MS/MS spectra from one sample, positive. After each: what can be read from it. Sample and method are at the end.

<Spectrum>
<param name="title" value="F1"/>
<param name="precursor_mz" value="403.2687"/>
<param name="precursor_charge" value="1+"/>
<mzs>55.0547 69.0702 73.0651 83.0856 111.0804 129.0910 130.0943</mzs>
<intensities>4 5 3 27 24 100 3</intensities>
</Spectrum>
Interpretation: Ion formula probably C21H39O7+. Another ion of the same compound would help confirm this. Observed at 6.0 min.
Assigned peaks: m/z 129.0910 C7H13O2+; m/z 111.0804 C7H11O+; m/z 83.0856 C6H11+; m/z 69.0702 C5H9+; m/z 55.0547 C4H7+

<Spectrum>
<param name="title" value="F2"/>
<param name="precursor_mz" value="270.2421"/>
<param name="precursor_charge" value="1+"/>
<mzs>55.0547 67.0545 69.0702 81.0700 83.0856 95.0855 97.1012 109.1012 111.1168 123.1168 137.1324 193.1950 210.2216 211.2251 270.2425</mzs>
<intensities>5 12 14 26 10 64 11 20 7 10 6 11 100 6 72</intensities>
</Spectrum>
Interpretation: Likely formula C16H31NO2 ([M+H]+, ion C16H32NO2+). Observed at 5.7 min.
Assigned peaks: m/z 270.2425 C16H32NO2+ (precursor); m/z 210.2216 C14H28N+ loss of C2H4O2; m/z 193.1950 C14H25+ loss of C2H7NO2; m/z 137.1324 C10H17+; m/z 123.1168 C9H15+; m/z 111.1168 C8H15+; m/z 109.1012 C8H13+; m/z 97.1012 C7H13+; m/z 95.0855 C7H11+; m/z 83.0856 C6H11+; m/z 81.0700 C6H9+; m/z 69.0702 C5H9+; m/z 67.0545 C5H7+; m/z 55.0547 C4H7+

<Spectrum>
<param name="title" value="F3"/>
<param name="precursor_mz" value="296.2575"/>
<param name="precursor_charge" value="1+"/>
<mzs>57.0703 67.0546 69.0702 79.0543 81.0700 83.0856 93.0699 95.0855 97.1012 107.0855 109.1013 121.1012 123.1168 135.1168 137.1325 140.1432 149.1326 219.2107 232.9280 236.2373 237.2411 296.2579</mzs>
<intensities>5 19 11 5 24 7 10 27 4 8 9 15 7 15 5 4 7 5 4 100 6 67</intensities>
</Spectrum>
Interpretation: Likely the lipid Cer 18:1;O2 (C18H35NO3, [M+H-H2O]+). Observed at 5.9 min.
Assigned peaks: m/z 296.2579 C18H34NO2+ (precursor); m/z 236.2373 C16H30N+ loss of C2H4O2; m/z 219.2107 C16H27+ loss of C2H7NO2; m/z 149.1326 C11H17+; m/z 137.1325 C10H17+; m/z 135.1168 C10H15+; m/z 123.1168 C9H15+; m/z 121.1012 C9H13+; m/z 109.1013 C8H13+; m/z 107.0855 C8H11+; m/z 95.0855 C7H11+; m/z 93.0699 C7H9+; m/z 83.0856 C6H11+; m/z 81.0700 C6H9+; m/z 79.0543 C6H7+; m/z 69.0702 C5H9+; m/z 67.0546 C5H7+; m/z 57.0703 C4H9+

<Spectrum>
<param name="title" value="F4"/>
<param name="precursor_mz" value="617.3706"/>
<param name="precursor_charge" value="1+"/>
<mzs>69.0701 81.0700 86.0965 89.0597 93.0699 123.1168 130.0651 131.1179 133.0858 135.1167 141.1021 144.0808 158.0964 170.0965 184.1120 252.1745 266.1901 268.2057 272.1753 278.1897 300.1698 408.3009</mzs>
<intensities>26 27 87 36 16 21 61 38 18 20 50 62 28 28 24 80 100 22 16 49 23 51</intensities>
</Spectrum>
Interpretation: Low-mass fragments fit 170.0965 C12H12N+, 158.0964 C11H12N+, 144.0808 C10H10N+, 135.1167 C10H15+, 131.1179 C6H15N2O+, 130.0651 C9H8N+, 123.1168 C9H15+, 93.0699 C7H9+, 89.0597 C4H9O2+, 86.0965 C5H12N+, 81.0700 C6H9+, 69.0701 C5H9+. Possible markers: 130.0651 (indole methylene), 89.0597 (polyethylene glycol unit), 86.0965 (leucine or isoleucine immonium). No confident formula. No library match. Observed at 5.7 min.

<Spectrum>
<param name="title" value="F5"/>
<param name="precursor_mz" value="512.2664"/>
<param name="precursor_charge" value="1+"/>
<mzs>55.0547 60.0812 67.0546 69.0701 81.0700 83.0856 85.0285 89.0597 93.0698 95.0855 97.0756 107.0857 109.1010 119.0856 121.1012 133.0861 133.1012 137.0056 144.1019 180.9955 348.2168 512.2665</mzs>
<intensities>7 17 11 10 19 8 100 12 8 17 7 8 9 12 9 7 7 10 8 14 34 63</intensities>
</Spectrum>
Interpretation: Ion formula probably C26H42NO7S+. The call may need more than this one scan. Observed at 5.5 min.
Assigned peaks: m/z 512.2665 C26H42NO7S+ (precursor); m/z 348.2168 C20H30NO4+; m/z 180.9955 C8H5O3S+; m/z 144.1019 C7H14NO2+; m/z 137.0056 C7H5OS+; m/z 121.1012 C9H13+; m/z 119.0856 C9H11+; m/z 109.1010 C8H13+; m/z 107.0857 C8H11+; m/z 95.0855 C7H11+; m/z 93.0698 C7H9+; m/z 85.0285 C4H5O2+; m/z 83.0856 C6H11+; m/z 81.0700 C6H9+; m/z 69.0701 C5H9+; m/z 67.0546 C5H7+; m/z 60.0812 C3H10N+; m/z 55.0547 C4H7+

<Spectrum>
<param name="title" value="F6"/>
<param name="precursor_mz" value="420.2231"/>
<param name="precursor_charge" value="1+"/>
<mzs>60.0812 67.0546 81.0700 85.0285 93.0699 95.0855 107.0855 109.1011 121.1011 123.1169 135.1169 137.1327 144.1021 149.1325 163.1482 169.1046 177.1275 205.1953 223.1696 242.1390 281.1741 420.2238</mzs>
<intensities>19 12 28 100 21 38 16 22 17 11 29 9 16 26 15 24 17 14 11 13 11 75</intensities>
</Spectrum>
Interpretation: Tentative formulas, best first: C19H34NO9+ (score 0.87, explains 95%). Assuming C19H34NO9+: fragment formulas: 281.1741 C16H25O4+, 242.1390 C12H20NO4+, 223.1696 C14H23O2+, 205.1953 C15H25+, 177.1275 C12H17O+, 163.1482 C12H19+, 149.1325 C11H17+, 137.1327 C10H17+, 135.1169 C10H15+, 123.1169 C9H15+, 121.1011 C9H13+, 109.1011 C8H13+, 107.0855 C8H11+, 95.0855 C7H11+, 93.0699 C7H9+, 85.0285 C4H5O2+, 81.0700 C6H9+, 67.0546 C5H7+. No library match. Observed at 5.8 min.

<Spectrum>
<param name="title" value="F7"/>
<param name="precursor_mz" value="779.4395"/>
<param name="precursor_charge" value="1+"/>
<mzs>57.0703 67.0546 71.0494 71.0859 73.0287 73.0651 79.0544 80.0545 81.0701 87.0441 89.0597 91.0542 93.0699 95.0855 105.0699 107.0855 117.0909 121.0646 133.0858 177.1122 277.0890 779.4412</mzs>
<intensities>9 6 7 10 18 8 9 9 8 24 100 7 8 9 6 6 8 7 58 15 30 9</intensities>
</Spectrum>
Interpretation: Low-mass fragments fit 107.0855 C8H11+, 105.0699 C8H9+, 95.0855 C7H11+, 93.0699 C7H9+, 91.0542 C7H7+, 89.0597 C4H9O2+, 87.0441 C4H7O2+, 81.0701 C6H9+, 79.0544 C6H7+, 73.0651 C4H9O+, 73.0287 C3H5O2+, 71.0859 C5H11+, 71.0494 C4H7O+, 67.0546 C5H7+, 57.0703 C4H9+. Possible markers: 89.0597 (polyethylene glycol unit). No confident formula. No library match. Observed at 5.9 min.

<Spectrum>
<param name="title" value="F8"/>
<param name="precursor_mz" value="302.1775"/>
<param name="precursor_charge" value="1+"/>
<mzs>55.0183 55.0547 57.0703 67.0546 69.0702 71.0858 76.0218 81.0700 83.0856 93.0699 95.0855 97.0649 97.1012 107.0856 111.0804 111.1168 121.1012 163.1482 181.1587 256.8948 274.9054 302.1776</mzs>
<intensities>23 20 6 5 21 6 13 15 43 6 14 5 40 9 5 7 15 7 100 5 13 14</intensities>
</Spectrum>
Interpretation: Likely formula C15H27NO3S ([M+H]+, ion C15H28NO3S+). Observed at 5.9 min.
Assigned peaks: m/z 302.1776 C15H28NO3S+ (precursor); m/z 181.1587 C12H21O+; m/z 163.1482 C12H19+; m/z 121.1012 C9H13+; m/z 111.1168 C8H15+; m/z 111.0804 C7H11O+; m/z 107.0856 C8H11+; m/z 97.1012 C7H13+; m/z 97.0649 C6H9O+; m/z 95.0855 C7H11+; m/z 93.0699 C7H9+; m/z 83.0856 C6H11+; m/z 81.0700 C6H9+; m/z 76.0218 C2H6NS+; m/z 71.0858 C5H11+; m/z 69.0702 C5H9+; m/z 67.0546 C5H7+; m/z 57.0703 C4H9+; m/z 55.0547 C4H7+; m/z 55.0183 C3H3O+

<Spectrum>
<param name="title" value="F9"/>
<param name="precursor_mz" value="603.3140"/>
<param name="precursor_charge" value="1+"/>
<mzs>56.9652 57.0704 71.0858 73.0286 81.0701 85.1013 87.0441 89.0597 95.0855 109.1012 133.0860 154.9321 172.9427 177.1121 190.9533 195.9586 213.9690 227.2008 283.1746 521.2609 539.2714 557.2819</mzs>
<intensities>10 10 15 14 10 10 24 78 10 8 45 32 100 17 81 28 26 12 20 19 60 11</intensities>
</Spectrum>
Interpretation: Low-mass fragments fit 109.1012 C8H13+, 95.0855 C7H11+, 89.0597 C4H9O2+, 87.0441 C4H7O2+, 85.1013 C6H13+, 81.0701 C6H9+, 73.0286 C3H5O2+, 71.0858 C5H11+, 57.0704 C4H9+. Possible markers: 89.0597 (polyethylene glycol unit). No confident formula. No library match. Observed at 5.9 min.

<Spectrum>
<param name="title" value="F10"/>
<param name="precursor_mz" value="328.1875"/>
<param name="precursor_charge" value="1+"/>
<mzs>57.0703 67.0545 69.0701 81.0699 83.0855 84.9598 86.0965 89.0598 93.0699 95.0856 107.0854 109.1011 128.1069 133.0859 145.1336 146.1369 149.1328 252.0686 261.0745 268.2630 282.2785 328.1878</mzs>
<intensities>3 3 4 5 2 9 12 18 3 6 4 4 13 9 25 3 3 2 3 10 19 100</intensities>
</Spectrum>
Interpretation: Ion formula probably C18H27NNaO3+. Another ion of the same compound would help confirm this. Observed at 5.9 min.
Assigned peaks: m/z 328.1878 C18H27NNaO3+ (precursor); m/z 149.1328 C11H17+; m/z 128.1069 C7H14NO+; m/z 109.1011 C8H13+; m/z 107.0854 C8H11+; m/z 95.0856 C7H11+; m/z 93.0699 C7H9+; m/z 86.0965 C5H12N+; m/z 83.0855 C6H11+; m/z 81.0699 C6H9+; m/z 69.0701 C5H9+; m/z 67.0545 C5H7+; m/z 57.0703 C4H9+

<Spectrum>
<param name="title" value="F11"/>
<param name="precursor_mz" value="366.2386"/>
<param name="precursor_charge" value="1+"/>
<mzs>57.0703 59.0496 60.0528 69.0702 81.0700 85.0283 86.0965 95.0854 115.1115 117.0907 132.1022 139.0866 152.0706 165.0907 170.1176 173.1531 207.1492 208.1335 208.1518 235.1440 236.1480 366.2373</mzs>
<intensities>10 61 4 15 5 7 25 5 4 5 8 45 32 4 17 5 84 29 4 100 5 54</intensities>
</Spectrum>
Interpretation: Ion formula probably C19H32N3O4+. Observed at 5.5 min.
Assigned peaks: m/z 366.2373 C19H32N3O4+ (precursor); m/z 235.1440 C13H19N2O2+; m/z 208.1335 C12H18NO2+; m/z 207.1492 C12H19N2O+; m/z 173.1531 C10H21O2+; m/z 170.1176 C9H16NO2+; m/z 152.0706 C8H10NO2+; m/z 139.0866 C7H11N2O+; m/z 132.1022 C6H14NO2+; m/z 117.0907 C6H13O2+; m/z 115.1115 C7H15O+; m/z 95.0854 C7H11+; m/z 86.0965 C5H12N+; m/z 85.0283 C4H5O2+; m/z 81.0700 C6H9+; m/z 69.0702 C5H9+; m/z 59.0496 C3H7O+; m/z 57.0703 C4H9+
Chance of each structure for C19H31N3O4 [M+H]+: 8% CC(C)CC1NC(=O)CCCCC2CCNC(=O)C2CC(C=O)NC1=O; 3% CC(C)CC1NC(=O)CCCCCC2CNC(=O)C2CC(C=O)NC1=O; 89% none of these

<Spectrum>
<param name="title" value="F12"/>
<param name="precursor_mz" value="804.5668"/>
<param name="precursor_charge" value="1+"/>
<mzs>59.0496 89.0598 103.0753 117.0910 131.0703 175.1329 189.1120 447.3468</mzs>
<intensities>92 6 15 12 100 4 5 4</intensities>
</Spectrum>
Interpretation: Ion formula probably C39H82NO15+. Observed at 6.0 min.
Assigned peaks: m/z 189.1120 C9H17O4+; m/z 175.1329 C9H19O3+; m/z 131.0703 C6H11O3+; m/z 117.0910 C6H13O2+; m/z 103.0753 C5H11O2+; m/z 89.0598 C4H9O2+; m/z 59.0496 C3H7O+
Chance of each structure for C39H78O15 [M+NH4]+: 11% CC(O)COC(C)COC(C)COC(C)COC(C)COC(C)COC(C)COC(C)COC(C)COC(C)COC(C)COC(C)COC(C)C(=O)O (in silico); 6% CC(O)COC(C)COC(C)COC(C)COC(C)COC(C)COC(C)COC(C)COC(C)COC(C)COC(C)COC(C)COCCC(=O)O; 83% none of these

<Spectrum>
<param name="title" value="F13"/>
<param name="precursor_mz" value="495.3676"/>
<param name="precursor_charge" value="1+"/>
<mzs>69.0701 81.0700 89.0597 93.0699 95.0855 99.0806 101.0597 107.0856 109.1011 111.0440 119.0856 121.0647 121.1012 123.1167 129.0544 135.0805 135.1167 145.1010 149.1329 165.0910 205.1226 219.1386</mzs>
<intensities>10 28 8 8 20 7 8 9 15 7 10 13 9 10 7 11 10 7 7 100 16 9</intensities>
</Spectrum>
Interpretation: Likely formula C29H50O6 ([M+H]+, ion C29H51O6+). Class: Prenol lipids. Observed at 5.5 min.
Assigned peaks: m/z 219.1386 C14H19O2+; m/z 205.1226 C13H17O2+; m/z 165.0910 C10H13O2+; m/z 149.1329 C11H17+; m/z 145.1010 C11H13+; m/z 135.1167 C10H15+; m/z 135.0805 C9H11O+; m/z 129.0544 C6H9O3+; m/z 123.1167 C9H15+; m/z 121.1012 C9H13+; m/z 121.0647 C8H9O+; m/z 119.0856 C9H11+; m/z 111.0440 C6H7O2+; m/z 109.1011 C8H13+; m/z 107.0856 C8H11+; m/z 101.0597 C5H9O2+; m/z 99.0806 C6H11O+; m/z 95.0855 C7H11+; m/z 93.0699 C7H9+; m/z 81.0700 C6H9+; m/z 69.0701 C5H9+

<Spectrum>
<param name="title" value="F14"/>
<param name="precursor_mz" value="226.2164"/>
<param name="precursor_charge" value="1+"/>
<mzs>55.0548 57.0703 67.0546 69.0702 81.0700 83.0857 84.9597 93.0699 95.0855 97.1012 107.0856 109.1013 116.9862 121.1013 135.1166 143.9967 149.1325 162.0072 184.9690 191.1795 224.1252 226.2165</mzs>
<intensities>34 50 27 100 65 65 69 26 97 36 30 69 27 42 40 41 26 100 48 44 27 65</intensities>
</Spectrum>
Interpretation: Likely formula C14H27NO ([M+H]+, ion C14H28NO+). Observed at 5.8 min.
Assigned peaks: m/z 226.2165 C14H28NO+ (precursor); m/z 191.1795 C14H23+ loss of H2O + NH3; m/z 149.1325 C11H17+ loss of C3H11NO; m/z 121.1013 C9H13+; m/z 109.1013 C8H13+; m/z 107.0856 C8H11+; m/z 97.1012 C7H13+; m/z 95.0855 C7H11+; m/z 93.0699 C7H9+; m/z 83.0857 C6H11+; m/z 81.0700 C6H9+; m/z 69.0702 C5H9+; m/z 67.0546 C5H7+; m/z 57.0703 C4H9+; m/z 55.0548 C4H7+

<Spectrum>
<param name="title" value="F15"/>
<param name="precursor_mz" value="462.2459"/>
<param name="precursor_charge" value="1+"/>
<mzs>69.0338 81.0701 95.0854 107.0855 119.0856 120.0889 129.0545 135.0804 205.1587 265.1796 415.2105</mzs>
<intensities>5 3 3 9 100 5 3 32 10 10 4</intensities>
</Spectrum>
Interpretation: Low-mass fragments fit 119.0856 C9H11+, 107.0855 C8H11+, 69.0338 C4H5O+. No confident formula. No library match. Observed at 5.5 min.

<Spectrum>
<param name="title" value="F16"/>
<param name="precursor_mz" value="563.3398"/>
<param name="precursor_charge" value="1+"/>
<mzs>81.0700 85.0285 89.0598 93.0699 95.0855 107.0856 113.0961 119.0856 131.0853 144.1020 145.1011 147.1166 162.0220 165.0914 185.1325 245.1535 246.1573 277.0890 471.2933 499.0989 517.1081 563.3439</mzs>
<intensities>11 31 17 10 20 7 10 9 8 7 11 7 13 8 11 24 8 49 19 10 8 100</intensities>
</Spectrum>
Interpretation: Low-mass fragments fit 147.1166 C11H15+, 145.1011 C11H13+, 144.1020 C7H14NO2+, 131.0853 C10H11+, 119.0856 C9H11+, 113.0961 C7H13O+, 107.0856 C8H11+, 95.0855 C7H11+, 93.0699 C7H9+, 89.0598 C4H9O2+, 85.0285 C4H5O2+, 81.0700 C6H9+. Possible markers: 89.0598 (polyethylene glycol unit). No confident formula. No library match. Observed at 5.5 min.

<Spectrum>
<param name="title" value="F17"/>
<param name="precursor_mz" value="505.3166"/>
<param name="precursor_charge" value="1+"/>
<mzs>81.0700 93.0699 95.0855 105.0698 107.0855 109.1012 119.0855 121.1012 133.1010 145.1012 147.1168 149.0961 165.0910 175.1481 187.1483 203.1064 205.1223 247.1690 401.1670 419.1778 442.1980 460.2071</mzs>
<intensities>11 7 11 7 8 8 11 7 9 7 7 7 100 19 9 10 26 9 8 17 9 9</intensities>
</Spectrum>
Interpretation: Tentative formulas, best first: C29H45O7+ (score 0.80, explains 82%). Top candidate: [M+H]+ of C29H44O7. Assuming C29H45O7+: main product ions: 247.1690 C16H23O2+, 205.1223 C13H17O2+, 203.1064 C13H15O2+, 187.1483 C14H19+, 175.1481 C13H19+, 165.0910 C10H13O2+, 149.0961 C10H13O+, 147.1168 C11H15+, 145.1012 C11H13+, 121.1012 C9H13+, 119.0855 C9H11+, 109.1012 C8H13+, 107.0855 C8H11+, 105.0698 C8H9+, 95.0855 C7H11+, 93.0699 C7H9+, 81.0700 C6H9+. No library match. Observed at 5.8 min.

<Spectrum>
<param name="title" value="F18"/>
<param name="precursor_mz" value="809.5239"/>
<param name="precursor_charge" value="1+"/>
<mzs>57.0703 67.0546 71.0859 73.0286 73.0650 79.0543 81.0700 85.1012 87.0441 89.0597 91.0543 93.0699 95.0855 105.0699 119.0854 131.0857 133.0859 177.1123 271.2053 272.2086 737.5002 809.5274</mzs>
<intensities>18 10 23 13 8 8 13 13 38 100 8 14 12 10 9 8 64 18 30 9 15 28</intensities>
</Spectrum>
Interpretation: Low-mass fragments fit 131.0857 C10H11+, 119.0854 C9H11+, 105.0699 C8H9+, 95.0855 C7H11+, 93.0699 C7H9+, 91.0543 C7H7+, 89.0597 C4H9O2+, 87.0441 C4H7O2+, 85.1012 C6H13+, 81.0700 C6H9+, 79.0543 C6H7+, 73.0650 C4H9O+, 73.0286 C3H5O2+, 71.0859 C5H11+, 67.0546 C5H7+, 57.0703 C4H9+. Possible markers: 89.0597 (polyethylene glycol unit). No confident formula. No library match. Observed at 6.0 min.

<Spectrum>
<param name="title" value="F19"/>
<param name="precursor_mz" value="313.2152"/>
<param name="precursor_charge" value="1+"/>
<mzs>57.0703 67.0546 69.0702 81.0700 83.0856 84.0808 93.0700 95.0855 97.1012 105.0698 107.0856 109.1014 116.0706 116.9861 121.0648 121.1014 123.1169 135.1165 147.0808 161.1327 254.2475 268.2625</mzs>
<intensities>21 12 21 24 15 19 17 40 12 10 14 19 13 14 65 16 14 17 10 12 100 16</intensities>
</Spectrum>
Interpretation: Low-mass fragments fit 161.1327 C12H17+, 135.1165 C10H15+, 123.1169 C9H15+, 121.1014 C9H13+, 121.0648 C8H9O+, 109.1014 C8H13+, 107.0856 C8H11+, 105.0698 C8H9+, 97.1012 C7H13+, 95.0855 C7H11+, 93.0700 C7H9+, 84.0808 C5H10N+, 83.0856 C6H11+, 81.0700 C6H9+, 69.0702 C5H9+, 67.0546 C5H7+, 57.0703 C4H9+. Possible markers: 84.0808 (lysine or pipecolate immonium). No confident formula. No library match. Observed at 5.6 min.

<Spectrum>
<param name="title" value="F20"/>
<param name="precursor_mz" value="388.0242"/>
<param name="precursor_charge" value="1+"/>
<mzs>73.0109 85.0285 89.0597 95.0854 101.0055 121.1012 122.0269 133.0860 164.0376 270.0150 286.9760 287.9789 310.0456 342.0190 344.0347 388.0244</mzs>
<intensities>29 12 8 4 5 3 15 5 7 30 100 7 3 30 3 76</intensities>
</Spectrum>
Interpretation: Mass differences fit CH2O2 to 342.0190. Low-mass fragments fit 89.0597 C4H9O2+, 85.0285 C4H5O2+. No confident formula. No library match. Observed at 5.7 min.

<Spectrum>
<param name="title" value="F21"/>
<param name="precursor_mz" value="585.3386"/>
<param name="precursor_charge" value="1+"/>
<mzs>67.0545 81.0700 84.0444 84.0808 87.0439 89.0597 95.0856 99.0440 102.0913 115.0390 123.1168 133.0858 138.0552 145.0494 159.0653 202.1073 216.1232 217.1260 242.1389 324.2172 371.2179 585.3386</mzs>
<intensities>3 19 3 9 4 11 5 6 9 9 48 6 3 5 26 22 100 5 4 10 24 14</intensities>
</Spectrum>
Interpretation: Ion formula probably C29H49N2O10+. Observed at 5.4 min.
Assigned peaks: m/z 585.3386 C29H49N2O10+ (precursor); m/z 371.2179 C18H31N2O6+; m/z 324.2172 C18H30NO4+; m/z 242.1389 C12H20NO4+; m/z 216.1232 C10H18NO4+; m/z 202.1073 C9H16NO4+; m/z 159.0653 C7H11O4+; m/z 145.0494 C6H9O4+; m/z 123.1168 C9H15+; m/z 115.0390 C5H7O3+; m/z 102.0913 C5H12NO+; m/z 99.0440 C5H7O2+; m/z 95.0856 C7H11+; m/z 89.0597 C4H9O2+; m/z 84.0808 C5H10N+; m/z 81.0700 C6H9+

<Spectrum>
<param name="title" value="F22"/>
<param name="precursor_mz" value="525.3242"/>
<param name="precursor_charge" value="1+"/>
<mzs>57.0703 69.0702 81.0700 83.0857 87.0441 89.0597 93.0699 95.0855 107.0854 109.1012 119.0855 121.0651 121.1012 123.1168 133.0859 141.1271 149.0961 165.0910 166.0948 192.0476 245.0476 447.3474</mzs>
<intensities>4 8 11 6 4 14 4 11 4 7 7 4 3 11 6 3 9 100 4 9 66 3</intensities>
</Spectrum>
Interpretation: Low-mass fragments fit 149.0961 C10H13O+, 123.1168 C9H15+, 119.0855 C9H11+, 109.1012 C8H13+, 95.0855 C7H11+, 89.0597 C4H9O2+, 83.0857 C6H11+, 81.0700 C6H9+, 69.0702 C5H9+. Tentative formulas, best first: C29H49O6S+ (score 0.39, explains 92%). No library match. Observed at 5.5 min.

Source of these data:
Organism or sample type: Homo sapiens
Acquired on: Q Exactive
Study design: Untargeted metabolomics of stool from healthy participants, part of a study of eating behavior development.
Method: C18 RP-UHPLC, Q Exactive, positive mode
Clinical group: healthy
Extract: ethanol-water (9:1)
Material: stool
Study: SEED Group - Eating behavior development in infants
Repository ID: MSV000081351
